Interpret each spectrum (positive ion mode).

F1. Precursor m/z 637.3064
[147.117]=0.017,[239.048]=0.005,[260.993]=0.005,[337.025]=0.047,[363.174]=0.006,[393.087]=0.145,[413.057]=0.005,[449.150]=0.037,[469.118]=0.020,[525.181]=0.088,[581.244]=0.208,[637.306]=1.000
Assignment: Formula candidates: C33H51O8P2+ 0.18. Precursor loses C4H8 to 581.244. Small ions: 147.117 C11H15+. Retention 581 s.

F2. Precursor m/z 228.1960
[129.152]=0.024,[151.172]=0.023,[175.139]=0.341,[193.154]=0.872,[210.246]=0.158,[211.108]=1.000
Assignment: Ion formula probably C13H26NO2+. This scan alone may not settle the call. Much of the strong signal is not assigned to this ion. Retention 584 s.

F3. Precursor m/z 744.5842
[97.101]=0.073 = C7H13+,[111.117]=0.049 = C8H15+,[117.091]=0.131 = C6H13O2+,[131.070]=0.049 = C6H11O3+,[133.086]=1.000 = C6H13O3+,[135.102]=0.022,[175.097]=0.031,[177.112]=0.283 = C8H17O4+,[221.138]=0.031
Assignment: Tentatively CCCCCCCCCCCCCCCCOCCOCCOCCOCCOCCOCCOCCOCCOCCOCCOCCO or a related isomer (C38H78O12, [M+NH4]+). Class: Organooxygen compounds. Estimated probability 0.62. Retention 583 s.
Candidates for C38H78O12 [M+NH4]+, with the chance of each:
CCCCCCCCCCCCCCCCOCCOCCOCCOCCOCCOCCOCCOCCOCCOCCOCCO (62%)
none of these (38%)

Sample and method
Organism or sample type: Homo sapiens
Mass spectrometer: LTQ Velos ETD
Study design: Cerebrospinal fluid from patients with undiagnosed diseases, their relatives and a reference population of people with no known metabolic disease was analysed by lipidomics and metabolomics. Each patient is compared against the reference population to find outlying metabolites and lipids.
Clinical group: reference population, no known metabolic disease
Material: cerebrospinal fluid
Method: LC-MS/MS lipidomics, positive mode
Data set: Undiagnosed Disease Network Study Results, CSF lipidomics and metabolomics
